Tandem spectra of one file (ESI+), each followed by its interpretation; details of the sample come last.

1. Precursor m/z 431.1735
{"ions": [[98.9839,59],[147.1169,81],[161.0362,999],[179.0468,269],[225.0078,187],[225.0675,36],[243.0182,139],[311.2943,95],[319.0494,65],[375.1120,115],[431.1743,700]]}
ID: Best ion formula, uncertain: C20H33O6P2+. Estimated probability 0.52. Eluted at 10.0 min.
Ranked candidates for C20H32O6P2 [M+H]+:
COP1OCC2(CO1)COP(Oc1ccc(C(C)(C)C)cc1C(C)(C)C)OC2 (in silico), p=0.18
something else, p=0.82
Annotated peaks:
147.1169: C11H15+
161.0362: C6H10O3P+
225.0078: C6H11O5P2+
243.0182: C6H13O6P2+
319.0494: C12H17O6P2+
375.1120: C16H25O6P2+ (C4H8 lost)
431.1743: precursor

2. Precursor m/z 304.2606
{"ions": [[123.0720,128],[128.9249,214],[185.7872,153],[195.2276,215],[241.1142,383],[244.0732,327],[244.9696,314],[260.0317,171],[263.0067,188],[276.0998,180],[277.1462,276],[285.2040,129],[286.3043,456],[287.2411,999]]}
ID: Ion formula C18H35NNaO+; adduct and structure open. Another ion of the same compound would help confirm this. Eluted at 10.0 min.

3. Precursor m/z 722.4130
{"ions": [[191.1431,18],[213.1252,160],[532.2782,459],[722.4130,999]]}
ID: [M+Na]+ of C42H57N3O6; best candidate, uncertain: Antioxidant TH-1790, Cc1cc(C(C)(C)C)c(O)c(C)c1Cn1c(=O)n(Cc2c(C)cc(C(C)(C)C)c(O)c2C)c(=O)n(Cc2c(C)cc(C(C)(C)C)c(O)c2C)c1=O. Class: Benzene and substituted derivatives. Estimated probability 0.57. Eluted at 10.6 min.
Ranked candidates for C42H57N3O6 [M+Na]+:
Antioxidant TH-1790, Cc1cc(C(C)(C)C)c(O)c(C)c1Cn1c(=O)n(Cc2c(C)cc(C(C)(C)C)c(O)c2C)c(=O)n(Cc2c(C)cc(C(C)(C)C)c(O)c2C)c1=O, p=0.57
CCc1cc(Cn2c(=O)n(Cc3cc(CC)c(O)c(C(C)(C)C)c3)c(=O)n(Cc3cc(CC)c(O)c(C(C)(C)C)c3)c2=O)cc(C(C)(C)C)c1O, p=0.04
CC(C)c1cc(Cn2c(=O)n(Cc3cc(C(C)C)c(O)c(C(C)C)c3)c(=O)n(Cc3cc(C(C)C)c(O)c(C(C)C)c3)c2=O)cc(C(C)C)c1O, p=0.04
something else, p=0.35
Annotated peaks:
213.1252: C13H18NaO+
722.4130: precursor

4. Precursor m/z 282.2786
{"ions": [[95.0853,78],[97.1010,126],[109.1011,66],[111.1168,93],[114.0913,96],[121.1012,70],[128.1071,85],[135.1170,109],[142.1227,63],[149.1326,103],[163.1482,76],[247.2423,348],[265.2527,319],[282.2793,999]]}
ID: Tentatively the lipid FA 18:1 amide (C18H35NO, [M+H]+). Estimated probability 0.61. Eluted at 10.6 min.
Annotated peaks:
95.0853: C7H11+
97.1010: C7H13+
109.1011: C8H13+
111.1168: C8H15+
114.0913: C6H12NO+
121.1012: C9H13+
128.1071: C7H14NO+
135.1170: C10H15+
142.1227: C8H16NO+
149.1326: C11H17+
247.2423: C18H31+ (H2O + NH3 lost)
265.2527: C18H33O+ (NH3 lost)
282.2793: precursor

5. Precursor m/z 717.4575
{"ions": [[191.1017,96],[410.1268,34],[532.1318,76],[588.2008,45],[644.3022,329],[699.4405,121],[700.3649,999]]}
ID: Best ion formula, uncertain: C42H61N4O6+. This scan alone may not settle the call. Much of the strong signal is not assigned to this ion. Eluted at 10.6 min.

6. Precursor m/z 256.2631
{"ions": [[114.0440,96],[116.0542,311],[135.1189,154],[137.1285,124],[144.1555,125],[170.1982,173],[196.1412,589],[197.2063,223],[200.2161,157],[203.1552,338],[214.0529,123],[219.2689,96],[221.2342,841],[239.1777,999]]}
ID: Best ion formula, uncertain: C16H34NO+. Eluted at 10.0 min.

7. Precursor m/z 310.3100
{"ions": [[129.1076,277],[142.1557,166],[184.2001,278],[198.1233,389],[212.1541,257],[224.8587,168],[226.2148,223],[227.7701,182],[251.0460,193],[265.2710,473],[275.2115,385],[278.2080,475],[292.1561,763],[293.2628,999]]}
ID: Best ion formula, uncertain: C20H40NO+. Much of the strong signal is not assigned to this ion. Eluted at 10.5 min.

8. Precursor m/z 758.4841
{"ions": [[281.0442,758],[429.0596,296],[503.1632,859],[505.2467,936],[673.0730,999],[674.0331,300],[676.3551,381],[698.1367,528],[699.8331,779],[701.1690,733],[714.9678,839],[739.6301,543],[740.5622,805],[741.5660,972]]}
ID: Best ion formula, uncertain: C44H64N5O6+. Another ion of the same compound would help confirm this. Much of the strong signal is not assigned to this ion. Eluted at 10.6 min.

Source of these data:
Organism: Homo sapiens
Material: plasma
Extract: modified Folch chloroform/methanol
Method: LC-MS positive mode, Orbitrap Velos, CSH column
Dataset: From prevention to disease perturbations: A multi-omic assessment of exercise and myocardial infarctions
